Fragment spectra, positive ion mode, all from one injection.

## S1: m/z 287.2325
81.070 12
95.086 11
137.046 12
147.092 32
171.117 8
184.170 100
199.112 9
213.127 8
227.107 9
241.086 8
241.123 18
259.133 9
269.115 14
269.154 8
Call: Fragments with one fitting formula: 95.086 C7H11+, 81.070 C6H9+. Candidate ion formulas, none certain: C15H31N2O3+, score 0.28. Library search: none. Retention time: 302 s.

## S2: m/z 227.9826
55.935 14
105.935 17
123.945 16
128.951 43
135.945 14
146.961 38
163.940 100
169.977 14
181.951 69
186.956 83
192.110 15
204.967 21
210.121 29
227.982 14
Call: Reads as inorganic or metal-containing ion. Estimated probability 0.80. Retention time: 303 s.

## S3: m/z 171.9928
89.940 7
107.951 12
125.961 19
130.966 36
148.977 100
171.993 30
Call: Reads as inorganic or metal-containing ion. Estimated probability 0.80. Retention time: 306 s.

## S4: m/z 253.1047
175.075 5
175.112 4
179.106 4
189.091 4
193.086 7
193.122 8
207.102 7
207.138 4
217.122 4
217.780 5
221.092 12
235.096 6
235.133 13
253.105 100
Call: Ion formula probably C11H18NaO5+. This scan alone may not settle the call. Retention time: 308 s.

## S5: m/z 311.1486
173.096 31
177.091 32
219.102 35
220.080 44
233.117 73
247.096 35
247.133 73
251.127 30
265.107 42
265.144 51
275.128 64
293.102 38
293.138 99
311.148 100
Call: Ion C16H23O6+, likely [M+H]+ of C16H22O6; structure open. Estimated probability 0.93. Retention time: 313 s.
Peaks: m/z 173.096 C12H13O+; m/z 177.091 C11H13O2+; m/z 219.102 C13H15O3+ loss of C3H8O3; m/z 233.117 C14H17O3+ loss of C2H6O3; m/z 247.096 C14H15O4+ loss of C2H8O2; m/z 247.133 C15H19O3+ loss of CH2O2 + H2O; m/z 251.127 C14H19O4+ loss of C2H4O2; m/z 265.107 C14H17O5+ loss of C2H6O; m/z 265.144 C15H21O4+ loss of CH2O2; m/z 275.128 C16H19O4+ loss of 2 H2O; m/z 311.148 precursor

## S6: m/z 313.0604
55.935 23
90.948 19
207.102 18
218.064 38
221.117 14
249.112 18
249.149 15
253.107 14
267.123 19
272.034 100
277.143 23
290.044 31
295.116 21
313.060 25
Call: Probably not a sample metabolite as such: iron adduct ion, FeC12H19NO5+. This scan alone may not settle the call. Estimated probability 0.90. Retention time: 317 s.

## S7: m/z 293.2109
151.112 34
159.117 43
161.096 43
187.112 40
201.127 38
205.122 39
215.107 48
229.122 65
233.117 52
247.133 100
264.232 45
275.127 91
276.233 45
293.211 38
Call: Ion formula probably C18H29O3+. Retention time: 326 s.

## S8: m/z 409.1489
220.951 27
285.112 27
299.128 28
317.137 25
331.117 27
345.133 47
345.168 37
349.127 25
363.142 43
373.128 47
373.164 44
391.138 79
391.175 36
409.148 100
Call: Tentatively Eurycomanone, C=C1C(O)C2(O)OCC34C(CC5C(C)=CC(=O)C(O)C5(C)C23)OC(=O)C(O)C14O or a related isomer (C20H24O9, [M+H]+). Estimated probability 0.56. Retention time: 329 s.
Candidates for C20H24O9 [M+H]+, with the chance of each: Eurycomanone, C=C1C(O)C2(O)OCC34C(CC5C(C)=CC(=O)C(O)C5(C)C23)OC(=O)C(O)C14O (8%); CC1C(=O)OC2C(O)C34C5CC(C(C)(C)C)C36CC(=O)OC6OC4(C(=O)O5)C12O (7%); CC1=CC(=O)C(O)C2(C)C1CC1OC(=O)C(O)C3(O)C(C)C4(O)C(=O)OCC13C42 (4%); other (81%)
Peaks: m/z 285.112 C17H17O4+; m/z 299.128 C18H19O4+; m/z 345.133 C19H21O6+ loss of CH2O2 + H2O; m/z 349.127 C18H21O7+ loss of C2H4O2; m/z 373.128 C20H21O7+ loss of 2 H2O; m/z 391.138 C20H23O8+ loss of H2O; m/z 409.148 precursor

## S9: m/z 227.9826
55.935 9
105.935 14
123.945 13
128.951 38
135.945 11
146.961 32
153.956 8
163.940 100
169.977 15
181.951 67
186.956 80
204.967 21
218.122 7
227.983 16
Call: Reads as inorganic or metal-containing ion. Estimated probability 0.80. Retention time: 331 s.

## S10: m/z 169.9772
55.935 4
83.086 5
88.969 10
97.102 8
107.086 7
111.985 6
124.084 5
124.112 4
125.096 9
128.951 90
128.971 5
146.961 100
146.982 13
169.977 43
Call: Reads as inorganic or metal-containing ion. Estimated probability 0.80. Retention time: 332 s.

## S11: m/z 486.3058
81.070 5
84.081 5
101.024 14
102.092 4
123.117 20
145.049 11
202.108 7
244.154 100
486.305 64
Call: Ion formula probably C25H44NO8+. Estimated probability 0.73. Retention time: 335 s.
Candidates for C25H43NO8 [M+H]+, with the chance of each: CC(C)OC(=O)CCC(=O)OCCN1C(C)(C)CC(OC(=O)CCC(=O)OC(C)C)CC1(C)C (in silico) (11%); other (89%)
Peaks: m/z 81.070 C6H9+; m/z 84.081 C5H10N+; m/z 101.024 C4H5O3+; m/z 102.092 C5H12NO+; m/z 123.117 C9H15+; m/z 145.049 C6H9O4+; m/z 202.108 C9H16NO4+; m/z 244.154 C12H22NO4+; m/z 486.305 precursor

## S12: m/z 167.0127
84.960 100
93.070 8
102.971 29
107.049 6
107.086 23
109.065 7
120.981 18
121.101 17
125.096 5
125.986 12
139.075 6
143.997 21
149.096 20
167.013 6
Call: Probably not a sample metabolite as such: calcium adduct ion, CaC5H7N2O2+. Estimated probability 0.54. Retention time: 338 s.

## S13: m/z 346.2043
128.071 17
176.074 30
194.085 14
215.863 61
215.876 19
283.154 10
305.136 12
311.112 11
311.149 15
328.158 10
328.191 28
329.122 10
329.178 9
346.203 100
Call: Losses from the precursor: NH3 to 329.178. Fragments with one fitting formula: 128.071 C6H10NO2+. Formula: undetermined. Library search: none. Retention time: 340 s.

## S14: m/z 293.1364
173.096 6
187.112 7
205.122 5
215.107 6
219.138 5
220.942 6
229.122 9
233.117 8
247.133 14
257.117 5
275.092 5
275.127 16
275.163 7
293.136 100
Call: Losses from the precursor: H2O to 275.127, CH2O2 to 247.133, C2H4O2 to 233.117, CH2O2 + H2O to 229.122. Formula: undetermined. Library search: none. Retention time: 344 s.

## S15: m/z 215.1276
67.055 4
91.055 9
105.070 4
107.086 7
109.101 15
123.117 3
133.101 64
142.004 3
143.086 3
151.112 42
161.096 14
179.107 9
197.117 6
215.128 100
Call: Tentatively the lipid FA 11:2;O2 (C11H18O4, [M+H]+). Estimated probability 0.61. Retention time: 345 s.
Peaks: m/z 67.055 C5H7+; m/z 91.055 C7H7+; m/z 105.070 C8H9+; m/z 107.086 C8H11+; m/z 109.101 C8H13+; m/z 123.117 C9H15+ loss of C2H4O4; m/z 133.101 C10H13+ loss of CH6O4; m/z 143.086 C11H11+ loss of H8O4; m/z 151.112 C10H15O+ loss of CH2O2 + H2O; m/z 161.096 C11H13O+ loss of 3 H2O; m/z 179.107 C11H15O2+ loss of 2 H2O; m/z 197.117 C11H17O3+ loss of H2O; m/z 215.128 precursor

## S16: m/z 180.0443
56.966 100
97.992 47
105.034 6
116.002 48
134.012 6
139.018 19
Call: Probably not a sample metabolite as such: calcium adduct ion, CaC6H10N3O+. Estimated probability 0.90. Retention time: 350 s.

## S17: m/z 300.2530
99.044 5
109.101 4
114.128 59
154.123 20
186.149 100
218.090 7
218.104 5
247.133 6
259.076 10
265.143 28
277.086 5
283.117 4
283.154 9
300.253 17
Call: Ion formula probably C17H34NO3+. Estimated probability 0.84. Retention time: 352 s.
Peaks: m/z 99.044 C5H7O2+; m/z 109.101 C8H13+; m/z 114.128 C7H16N+; m/z 154.123 C9H16NO+; m/z 186.149 C10H20NO2+; m/z 300.253 precursor

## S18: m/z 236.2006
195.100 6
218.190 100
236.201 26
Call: Ion formula probably C15H26NO+. May be an in-source fragment. Estimated probability 0.73. Retention time: 353 s.
Peaks: m/z 218.190 C15H24N+ loss of H2O; m/z 236.201 precursor

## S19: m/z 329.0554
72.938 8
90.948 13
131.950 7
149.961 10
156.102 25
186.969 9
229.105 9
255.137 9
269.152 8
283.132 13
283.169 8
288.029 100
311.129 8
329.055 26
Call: Probably not a sample metabolite as such: iron adduct ion, FeC9H22N2O5Cl+. This scan alone may not settle the call. Estimated probability 0.74. Retention time: 355 s.

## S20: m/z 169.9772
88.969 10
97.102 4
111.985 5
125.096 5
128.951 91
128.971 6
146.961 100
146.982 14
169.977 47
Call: Reads as inorganic or metal-containing ion. Estimated probability 0.80. Retention time: 363 s.

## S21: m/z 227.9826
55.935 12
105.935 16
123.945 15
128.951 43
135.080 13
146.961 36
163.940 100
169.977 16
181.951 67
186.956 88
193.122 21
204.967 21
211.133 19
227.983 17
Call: Reads as inorganic or metal-containing ion. Estimated probability 0.80. Retention time: 365 s.

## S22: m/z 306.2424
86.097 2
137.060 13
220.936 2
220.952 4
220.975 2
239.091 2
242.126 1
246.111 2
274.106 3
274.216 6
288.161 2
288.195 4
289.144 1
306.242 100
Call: The ion is C19H32NO2+. Retention time: 369 s.

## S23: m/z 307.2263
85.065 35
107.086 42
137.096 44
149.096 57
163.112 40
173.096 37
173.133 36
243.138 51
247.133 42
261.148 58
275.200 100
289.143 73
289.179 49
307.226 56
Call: Ion formula probably C19H31O3+. Estimated probability 0.79. Retention time: 372 s.
Peaks: m/z 85.065 C5H9O+; m/z 107.086 C8H11+; m/z 137.096 C9H13O+; m/z 149.096 C10H13O+; m/z 163.112 C11H15O+; m/z 173.133 C13H17+; m/z 275.200 C18H27O2+ loss of CH4O; m/z 307.226 precursor

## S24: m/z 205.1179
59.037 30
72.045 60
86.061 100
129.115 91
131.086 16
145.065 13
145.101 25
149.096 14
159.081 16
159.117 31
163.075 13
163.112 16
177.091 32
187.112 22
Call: Fragments with one fitting formula: 86.061 C4H8NO+, 72.045 C3H6NO+. Candidate ion formulas, none certain: C8H17N2O4+, score 0.19. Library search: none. Retention time: 376 s.

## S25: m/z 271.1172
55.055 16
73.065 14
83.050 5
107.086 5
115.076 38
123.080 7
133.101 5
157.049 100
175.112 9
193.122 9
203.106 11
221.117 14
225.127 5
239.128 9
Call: Ion formula probably C13H19O6+. Estimated probability 0.87. Retention time: 383 s.
Peaks: m/z 55.055 C4H7+; m/z 73.065 C4H9O+; m/z 83.050 C5H7O+; m/z 107.086 C8H11+; m/z 115.076 C6H11O2+; m/z 123.080 C8H11O+; m/z 133.101 C10H13+; m/z 157.049 C7H9O4+; m/z 175.112 C12H15O+ loss of CH4O5; m/z 193.122 C12H17O2+ loss of CH2O4

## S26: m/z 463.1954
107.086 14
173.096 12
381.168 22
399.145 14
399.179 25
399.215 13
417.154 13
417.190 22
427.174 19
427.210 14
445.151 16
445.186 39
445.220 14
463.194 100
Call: Losses from the precursor: H2O to 445.186, 2 H2O to 427.174, CH2O2 to 417.190, C2H6O to 417.154. Fragments with one fitting formula: 107.086 C8H11+. Candidate ion formulas, none certain: C22H32NaO9+, score 0.08. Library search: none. Retention time: 388 s.

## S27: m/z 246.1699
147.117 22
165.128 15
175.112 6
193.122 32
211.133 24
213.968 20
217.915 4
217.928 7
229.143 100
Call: Tentatively the lipid FA 12:2;O2 (C12H20O4, [M+NH4]+). Estimated probability 0.70. Retention time: 399 s.
Peaks: m/z 147.117 C11H15+ loss of CH9NO4; m/z 165.128 C11H17O+ loss of CH7NO3; m/z 175.112 C12H15O+ loss of H9NO3; m/z 193.122 C12H17O2+ loss of 2 H2O + NH3; m/z 211.133 C12H19O3+ loss of H2O + NH3; m/z 229.143 C12H21O4+ loss of NH3

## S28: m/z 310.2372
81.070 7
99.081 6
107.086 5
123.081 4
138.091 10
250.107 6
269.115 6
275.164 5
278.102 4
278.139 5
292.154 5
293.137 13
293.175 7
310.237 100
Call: Ion formula probably C18H32NO3+. Retention time: 406 s.

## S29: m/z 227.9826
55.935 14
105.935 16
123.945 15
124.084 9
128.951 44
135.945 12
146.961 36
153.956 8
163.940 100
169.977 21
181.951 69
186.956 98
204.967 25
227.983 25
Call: Reads as inorganic or metal-containing ion. Estimated probability 0.80. Retention time: 416 s.

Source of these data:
Source given for the study: environmental samples
Method: laboratory 8
Material: algae extract 45% in marine DOM
Extract: PPL solid-phase extraction
Study: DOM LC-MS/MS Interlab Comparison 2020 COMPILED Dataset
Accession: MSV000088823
